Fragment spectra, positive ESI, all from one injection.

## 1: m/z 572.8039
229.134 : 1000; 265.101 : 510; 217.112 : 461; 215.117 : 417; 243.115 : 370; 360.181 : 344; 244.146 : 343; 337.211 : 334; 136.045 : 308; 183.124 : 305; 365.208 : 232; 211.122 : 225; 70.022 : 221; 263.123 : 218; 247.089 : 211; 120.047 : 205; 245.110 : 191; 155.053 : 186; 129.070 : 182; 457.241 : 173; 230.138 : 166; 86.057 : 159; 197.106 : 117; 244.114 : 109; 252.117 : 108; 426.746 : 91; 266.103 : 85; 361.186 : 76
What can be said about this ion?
Unassigned. RT 3.0 min.

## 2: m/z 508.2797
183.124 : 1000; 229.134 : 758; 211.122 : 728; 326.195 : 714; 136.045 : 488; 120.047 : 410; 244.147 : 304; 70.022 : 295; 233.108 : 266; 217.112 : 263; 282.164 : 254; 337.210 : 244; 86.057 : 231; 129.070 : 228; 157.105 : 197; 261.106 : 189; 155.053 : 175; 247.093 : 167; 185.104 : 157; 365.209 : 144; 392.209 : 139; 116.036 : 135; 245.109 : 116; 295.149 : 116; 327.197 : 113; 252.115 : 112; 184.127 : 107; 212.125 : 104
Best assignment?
Unassigned. RT 3.0 min.

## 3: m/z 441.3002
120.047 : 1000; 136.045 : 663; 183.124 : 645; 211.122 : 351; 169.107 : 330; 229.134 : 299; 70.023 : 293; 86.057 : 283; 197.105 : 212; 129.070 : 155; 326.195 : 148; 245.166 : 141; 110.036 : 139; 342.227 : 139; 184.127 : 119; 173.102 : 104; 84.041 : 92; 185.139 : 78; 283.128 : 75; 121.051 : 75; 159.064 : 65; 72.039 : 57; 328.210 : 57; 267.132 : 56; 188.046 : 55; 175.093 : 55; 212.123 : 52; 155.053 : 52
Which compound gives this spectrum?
Small ions: 173.102 C6H13N4O2+. RT 3.1 min.

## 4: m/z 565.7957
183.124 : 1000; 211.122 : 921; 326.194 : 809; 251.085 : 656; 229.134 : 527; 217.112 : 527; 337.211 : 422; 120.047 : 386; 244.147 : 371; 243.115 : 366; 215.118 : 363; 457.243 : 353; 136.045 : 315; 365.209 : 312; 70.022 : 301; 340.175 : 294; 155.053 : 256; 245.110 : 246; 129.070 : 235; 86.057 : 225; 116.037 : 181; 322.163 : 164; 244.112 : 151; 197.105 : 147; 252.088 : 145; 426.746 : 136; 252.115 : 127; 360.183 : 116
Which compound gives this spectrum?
Unassigned. RT 3.1 min.

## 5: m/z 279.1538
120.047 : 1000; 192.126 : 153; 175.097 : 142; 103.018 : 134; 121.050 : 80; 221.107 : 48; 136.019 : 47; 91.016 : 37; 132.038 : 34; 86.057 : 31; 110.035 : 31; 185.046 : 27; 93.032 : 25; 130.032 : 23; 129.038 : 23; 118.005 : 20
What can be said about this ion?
Formula candidates: C15H23N2OS+ (43% of fragment height). RT 3.1 min.

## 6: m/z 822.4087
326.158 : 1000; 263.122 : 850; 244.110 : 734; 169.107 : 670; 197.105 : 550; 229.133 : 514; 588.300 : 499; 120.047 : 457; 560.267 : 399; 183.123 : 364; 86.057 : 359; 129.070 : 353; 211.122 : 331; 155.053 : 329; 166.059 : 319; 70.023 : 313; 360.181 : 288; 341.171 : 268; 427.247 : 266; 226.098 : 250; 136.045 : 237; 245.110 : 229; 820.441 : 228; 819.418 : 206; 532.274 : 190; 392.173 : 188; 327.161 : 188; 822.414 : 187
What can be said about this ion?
No annotation. RT 3.1 min.

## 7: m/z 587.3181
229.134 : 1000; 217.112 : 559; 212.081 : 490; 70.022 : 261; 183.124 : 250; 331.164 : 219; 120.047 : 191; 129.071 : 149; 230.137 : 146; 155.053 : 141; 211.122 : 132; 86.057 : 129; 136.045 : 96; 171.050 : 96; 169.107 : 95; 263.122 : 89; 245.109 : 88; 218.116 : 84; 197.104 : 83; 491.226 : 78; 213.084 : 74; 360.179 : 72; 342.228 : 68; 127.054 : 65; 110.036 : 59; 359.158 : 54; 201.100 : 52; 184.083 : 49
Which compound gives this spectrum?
Small ions: 127.054 C10H7+. RT 3.1 min.

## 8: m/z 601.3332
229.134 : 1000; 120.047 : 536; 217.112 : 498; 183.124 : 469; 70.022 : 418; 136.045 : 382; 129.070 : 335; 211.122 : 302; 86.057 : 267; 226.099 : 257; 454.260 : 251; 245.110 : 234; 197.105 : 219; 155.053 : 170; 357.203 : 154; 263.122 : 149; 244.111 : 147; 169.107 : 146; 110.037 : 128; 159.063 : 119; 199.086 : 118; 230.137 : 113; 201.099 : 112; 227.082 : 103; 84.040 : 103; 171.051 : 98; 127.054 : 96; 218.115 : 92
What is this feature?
Small ions: 127.054 C10H7+. RT 3.2 min.

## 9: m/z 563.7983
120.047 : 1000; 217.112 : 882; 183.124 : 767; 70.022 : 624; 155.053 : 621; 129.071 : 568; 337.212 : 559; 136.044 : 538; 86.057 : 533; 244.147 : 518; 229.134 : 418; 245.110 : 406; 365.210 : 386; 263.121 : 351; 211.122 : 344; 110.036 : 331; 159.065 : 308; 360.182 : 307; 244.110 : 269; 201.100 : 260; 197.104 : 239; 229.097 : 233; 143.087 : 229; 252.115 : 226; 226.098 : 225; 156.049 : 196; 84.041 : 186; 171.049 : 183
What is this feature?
Unassigned. RT 3.2 min.

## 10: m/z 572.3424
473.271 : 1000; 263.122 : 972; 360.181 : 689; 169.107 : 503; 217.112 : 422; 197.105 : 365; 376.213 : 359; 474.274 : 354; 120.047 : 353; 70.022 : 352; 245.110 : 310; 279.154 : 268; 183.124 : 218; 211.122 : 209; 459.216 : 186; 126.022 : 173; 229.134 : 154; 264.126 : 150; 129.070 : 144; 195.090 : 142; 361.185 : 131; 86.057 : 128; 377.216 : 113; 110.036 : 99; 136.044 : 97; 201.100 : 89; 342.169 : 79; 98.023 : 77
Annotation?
Small ions: 98.023 C4H4NO2+. RT 3.3 min.

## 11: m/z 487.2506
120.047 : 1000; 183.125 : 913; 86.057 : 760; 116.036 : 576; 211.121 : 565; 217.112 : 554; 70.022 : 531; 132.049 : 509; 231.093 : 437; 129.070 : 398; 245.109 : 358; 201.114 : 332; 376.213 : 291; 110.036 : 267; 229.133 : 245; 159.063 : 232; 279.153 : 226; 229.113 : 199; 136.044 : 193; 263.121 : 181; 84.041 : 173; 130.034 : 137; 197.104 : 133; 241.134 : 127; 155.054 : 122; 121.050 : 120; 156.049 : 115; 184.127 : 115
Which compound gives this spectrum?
No confident match or formula. RT 3.3 min.

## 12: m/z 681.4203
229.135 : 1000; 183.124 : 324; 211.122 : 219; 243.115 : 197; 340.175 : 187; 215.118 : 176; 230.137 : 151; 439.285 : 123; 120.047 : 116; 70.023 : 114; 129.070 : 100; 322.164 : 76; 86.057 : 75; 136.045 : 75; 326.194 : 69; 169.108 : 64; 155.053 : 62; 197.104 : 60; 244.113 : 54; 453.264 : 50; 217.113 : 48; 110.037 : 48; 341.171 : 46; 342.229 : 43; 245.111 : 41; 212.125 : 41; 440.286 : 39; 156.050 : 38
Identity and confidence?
Small ions: 169.108 C7H13N4O+. RT 3.4 min.

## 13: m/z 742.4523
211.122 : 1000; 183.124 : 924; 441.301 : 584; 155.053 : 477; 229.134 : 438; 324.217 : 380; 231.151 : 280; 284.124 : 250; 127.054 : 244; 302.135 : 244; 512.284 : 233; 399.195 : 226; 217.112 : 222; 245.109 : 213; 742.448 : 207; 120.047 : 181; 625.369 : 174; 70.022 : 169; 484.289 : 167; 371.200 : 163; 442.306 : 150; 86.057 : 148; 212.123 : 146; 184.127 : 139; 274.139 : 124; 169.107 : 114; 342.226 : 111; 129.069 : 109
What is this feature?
Small ions: 127.054 C10H7+. RT 3.5 min.

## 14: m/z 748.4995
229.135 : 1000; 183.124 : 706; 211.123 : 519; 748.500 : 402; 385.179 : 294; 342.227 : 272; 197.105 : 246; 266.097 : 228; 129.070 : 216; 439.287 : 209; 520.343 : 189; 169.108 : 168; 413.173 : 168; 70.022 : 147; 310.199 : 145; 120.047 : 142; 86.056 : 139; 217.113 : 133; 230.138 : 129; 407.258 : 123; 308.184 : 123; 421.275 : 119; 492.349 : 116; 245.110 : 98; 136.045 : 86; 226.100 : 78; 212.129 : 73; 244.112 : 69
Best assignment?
Small ions: 169.108 C7H13N4O+. RT 3.6 min.

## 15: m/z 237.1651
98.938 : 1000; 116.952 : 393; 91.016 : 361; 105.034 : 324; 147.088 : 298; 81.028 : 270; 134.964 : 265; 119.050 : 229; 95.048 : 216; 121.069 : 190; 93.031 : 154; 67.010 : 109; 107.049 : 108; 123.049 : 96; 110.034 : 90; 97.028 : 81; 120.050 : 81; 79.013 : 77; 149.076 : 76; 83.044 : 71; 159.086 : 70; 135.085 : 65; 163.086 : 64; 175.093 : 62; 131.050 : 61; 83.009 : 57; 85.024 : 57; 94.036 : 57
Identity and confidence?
No confident match or formula. RT 3.7 min.

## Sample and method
Species: Paenibacillus
Instrument: impact HD
Run details: material: bacterial culture extract; treatment: no additive; medium: Nutrient Broth; time: 96 h
Dataset: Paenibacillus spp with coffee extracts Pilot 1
